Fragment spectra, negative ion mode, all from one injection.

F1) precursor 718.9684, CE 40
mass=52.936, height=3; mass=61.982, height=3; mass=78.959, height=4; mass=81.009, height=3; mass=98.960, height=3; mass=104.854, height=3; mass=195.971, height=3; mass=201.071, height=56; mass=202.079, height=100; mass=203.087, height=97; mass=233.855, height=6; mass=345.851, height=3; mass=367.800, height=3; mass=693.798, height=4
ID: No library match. No formula scored well. tR 5.5 min.

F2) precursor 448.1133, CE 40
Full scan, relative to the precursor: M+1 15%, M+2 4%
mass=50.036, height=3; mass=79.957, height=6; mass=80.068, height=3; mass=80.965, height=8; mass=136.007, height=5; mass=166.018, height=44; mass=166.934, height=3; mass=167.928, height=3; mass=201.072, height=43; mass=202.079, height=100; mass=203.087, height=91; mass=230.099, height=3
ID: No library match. Tentative formulas, best first: C24H19FN3O3S- (score 0.76, explains 86%). Top candidate: [M-H]- of C24H20FN3O3S. tR 5.5 min.

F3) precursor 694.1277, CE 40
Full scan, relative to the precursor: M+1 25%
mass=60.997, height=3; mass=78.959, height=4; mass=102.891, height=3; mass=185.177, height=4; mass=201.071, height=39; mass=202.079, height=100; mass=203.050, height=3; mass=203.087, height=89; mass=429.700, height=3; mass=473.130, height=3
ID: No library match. No formula scored well. tR 5.4 min.

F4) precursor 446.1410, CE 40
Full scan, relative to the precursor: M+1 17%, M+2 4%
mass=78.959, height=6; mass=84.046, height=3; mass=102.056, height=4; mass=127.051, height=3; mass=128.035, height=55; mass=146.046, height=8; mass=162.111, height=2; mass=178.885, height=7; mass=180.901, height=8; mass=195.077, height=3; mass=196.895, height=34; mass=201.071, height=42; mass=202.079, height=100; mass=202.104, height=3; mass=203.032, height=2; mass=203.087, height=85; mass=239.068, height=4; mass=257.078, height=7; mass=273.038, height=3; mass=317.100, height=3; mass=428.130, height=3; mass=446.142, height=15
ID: Reads as copper adduct ion (CuC17H35O7S-). Confidence 0.62. tR 5.4 min.

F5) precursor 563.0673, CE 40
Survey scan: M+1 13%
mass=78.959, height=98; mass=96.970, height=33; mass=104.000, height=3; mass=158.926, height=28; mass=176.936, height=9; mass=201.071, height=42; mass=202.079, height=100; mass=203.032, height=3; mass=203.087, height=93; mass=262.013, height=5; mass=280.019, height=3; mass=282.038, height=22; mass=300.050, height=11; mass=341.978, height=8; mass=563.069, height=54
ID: Likely formula C16H26N2O16P2 ([M-H]-, ion C16H25N2O16P2-). Confidence 0.78. tR 5.6 min.

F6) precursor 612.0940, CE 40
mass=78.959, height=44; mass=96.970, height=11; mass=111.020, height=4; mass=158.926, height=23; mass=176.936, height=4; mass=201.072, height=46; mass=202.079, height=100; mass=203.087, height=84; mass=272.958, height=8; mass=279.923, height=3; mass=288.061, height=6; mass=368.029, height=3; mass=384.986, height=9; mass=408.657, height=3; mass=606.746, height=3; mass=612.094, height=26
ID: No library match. Tentative formulas, best first: C29H24Cl2N3O8- (score 0.11, explains 91%). tR 5.6 min.

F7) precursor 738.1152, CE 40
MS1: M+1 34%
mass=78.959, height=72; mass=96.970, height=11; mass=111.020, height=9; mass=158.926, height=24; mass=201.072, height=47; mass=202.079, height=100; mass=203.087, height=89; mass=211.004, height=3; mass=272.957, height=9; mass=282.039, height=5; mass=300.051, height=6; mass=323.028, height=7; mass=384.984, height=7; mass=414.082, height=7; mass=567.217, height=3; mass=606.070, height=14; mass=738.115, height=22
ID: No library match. Tentative formulas, best first: C22H34N3O21P2- (score 0.66, explains 90%). Top candidate: [M-H]- of C22H35N3O21P2. Fragments with one fitting formula: 111.020 C4H3N2O2-. tR 5.6 min.

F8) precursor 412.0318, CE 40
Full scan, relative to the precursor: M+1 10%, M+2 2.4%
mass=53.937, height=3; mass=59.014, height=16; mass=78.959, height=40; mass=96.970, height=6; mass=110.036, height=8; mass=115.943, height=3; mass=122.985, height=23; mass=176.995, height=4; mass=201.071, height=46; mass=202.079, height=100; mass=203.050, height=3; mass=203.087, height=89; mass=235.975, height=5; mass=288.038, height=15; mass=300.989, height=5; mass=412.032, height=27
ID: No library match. No formula scored well. Fragments with one fitting formula: 110.036 C4H4N3O-, 59.014 C2H3O2-. tR 5.5 min.

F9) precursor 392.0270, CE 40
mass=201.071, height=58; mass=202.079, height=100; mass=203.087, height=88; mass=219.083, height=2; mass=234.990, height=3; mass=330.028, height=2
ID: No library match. Tentative formulas, best first: C17H14NO6S2- (score 0.08, explains 83%). tR 5.5 min.

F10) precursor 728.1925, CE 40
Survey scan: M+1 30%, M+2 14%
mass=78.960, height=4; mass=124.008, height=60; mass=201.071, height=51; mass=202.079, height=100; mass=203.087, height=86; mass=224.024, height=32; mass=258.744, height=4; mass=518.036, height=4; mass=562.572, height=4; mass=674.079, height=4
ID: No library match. Tentative formulas, best first: C24H42NO22S- (score 0.82, explains 80%). tR 5.4 min.

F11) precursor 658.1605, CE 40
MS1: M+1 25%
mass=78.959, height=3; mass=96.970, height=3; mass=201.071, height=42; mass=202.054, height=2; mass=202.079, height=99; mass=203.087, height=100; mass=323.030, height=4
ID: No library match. No formula scored well. tR 5.5 min.

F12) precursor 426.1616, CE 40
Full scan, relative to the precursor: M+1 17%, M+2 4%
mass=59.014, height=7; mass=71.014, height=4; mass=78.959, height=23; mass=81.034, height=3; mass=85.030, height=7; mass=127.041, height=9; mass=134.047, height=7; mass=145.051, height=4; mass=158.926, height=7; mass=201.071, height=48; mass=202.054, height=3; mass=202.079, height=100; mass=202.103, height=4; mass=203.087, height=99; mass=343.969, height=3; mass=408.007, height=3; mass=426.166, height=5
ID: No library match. Tentative formulas, best first: C19H29N3O4PS- (score 0.17, explains 85%). Fragments with one fitting formula: 134.047 C5H4N5-, 127.041 C6H7O3-, 59.014 C2H3O2-. tR 5.4 min.

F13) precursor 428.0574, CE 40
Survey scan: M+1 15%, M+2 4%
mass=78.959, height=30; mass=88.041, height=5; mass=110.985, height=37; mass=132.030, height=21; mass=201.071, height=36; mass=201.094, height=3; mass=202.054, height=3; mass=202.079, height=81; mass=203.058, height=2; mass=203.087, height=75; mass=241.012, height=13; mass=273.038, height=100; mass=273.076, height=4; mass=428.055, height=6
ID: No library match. Tentative formulas, best first: C18H19ClNO7S- (score 0.17, explains 89%). Fragments with one fitting formula: 88.041 C3H6NO2-. tR 5.4 min.

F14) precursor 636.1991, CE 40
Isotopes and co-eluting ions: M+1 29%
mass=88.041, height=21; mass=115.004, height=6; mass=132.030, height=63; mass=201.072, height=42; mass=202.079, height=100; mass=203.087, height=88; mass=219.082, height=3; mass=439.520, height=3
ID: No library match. No formula scored well. Fragments with one fitting formula: 115.004 C4H3O4-, 88.041 C3H6NO2-. tR 5.4 min.

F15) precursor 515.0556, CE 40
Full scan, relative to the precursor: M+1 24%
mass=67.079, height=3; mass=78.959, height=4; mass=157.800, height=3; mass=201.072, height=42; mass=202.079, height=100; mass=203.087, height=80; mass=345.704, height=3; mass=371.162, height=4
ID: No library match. Tentative formulas, best first: C15H20N2O16P- (score 0.09, explains 79%). tR 5.5 min.

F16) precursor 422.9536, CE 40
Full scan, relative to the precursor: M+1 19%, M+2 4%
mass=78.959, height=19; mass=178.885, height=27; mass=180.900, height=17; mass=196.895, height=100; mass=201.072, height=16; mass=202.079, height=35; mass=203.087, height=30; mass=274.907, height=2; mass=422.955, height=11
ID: Likely inorganic or metal-containing ion. Confidence 0.80. tR 5.4 min.

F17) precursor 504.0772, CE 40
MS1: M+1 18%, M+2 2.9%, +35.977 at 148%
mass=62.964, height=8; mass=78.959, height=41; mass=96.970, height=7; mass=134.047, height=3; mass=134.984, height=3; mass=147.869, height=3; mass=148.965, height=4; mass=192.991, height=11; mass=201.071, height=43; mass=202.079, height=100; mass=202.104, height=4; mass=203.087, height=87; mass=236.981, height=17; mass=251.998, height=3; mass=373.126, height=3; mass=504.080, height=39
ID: Reads as copper adduct ion (CuC17H26N2O10Na-). Confidence 0.68. tR 5.4 min.

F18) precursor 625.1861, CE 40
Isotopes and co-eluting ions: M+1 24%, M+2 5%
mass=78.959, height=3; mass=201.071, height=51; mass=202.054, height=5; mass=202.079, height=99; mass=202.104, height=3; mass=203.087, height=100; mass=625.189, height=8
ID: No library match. Tentative formulas, best first: C31H33N2O10S- (score 0.11, explains 91%). tR 5.5 min.

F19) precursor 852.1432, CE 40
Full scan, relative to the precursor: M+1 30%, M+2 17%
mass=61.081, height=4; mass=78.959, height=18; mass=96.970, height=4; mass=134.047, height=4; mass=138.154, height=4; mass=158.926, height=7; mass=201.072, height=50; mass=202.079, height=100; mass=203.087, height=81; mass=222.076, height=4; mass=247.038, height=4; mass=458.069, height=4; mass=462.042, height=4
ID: Tentatively hydroxybutanoyl-CoA, CC(O)CC(=O)SCCNC(=O)CCNC(=O)C(O)C(C)(C)COP(=O)(O)OP(=O)(O)OCC1OC(n2cnc3c(N)ncnc32)C(O)C1OP(=O)(O)O (C25H42N7O18P3S, [M-H]-). Confidence 0.51. tR 5.4 min.
Candidates for C25H42N7O18P3S [M-H]-, with the chance of each: 51% hydroxybutanoyl-CoA, CC(O)CC(=O)SCCNC(=O)CCNC(=O)C(O)C(C)(C)COP(=O)(O)OP(=O)(O)OCC1OC(n2cnc3c(N)ncnc32)C(O)C1OP(=O)(O)O; 3% 3-Hydroxyisobutyryl-CoA, CC(CO)C(=O)SCCNC(=O)CCNC(=O)C(O)C(C)(C)COP(=O)(O)OP(=O)(O)OCC1OC(n2cnc3c(N)ncnc32)C(O)C1OP(=O)(O)O; 46% not listed

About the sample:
Instrument: Thermo Orbitrap Exploris 120
Sample metadata: run type: pooled QC; chromatography: HILIC; Premier ZHILIC column (2.1 × 100 mm, 1.7 μm); material: Colon
Title: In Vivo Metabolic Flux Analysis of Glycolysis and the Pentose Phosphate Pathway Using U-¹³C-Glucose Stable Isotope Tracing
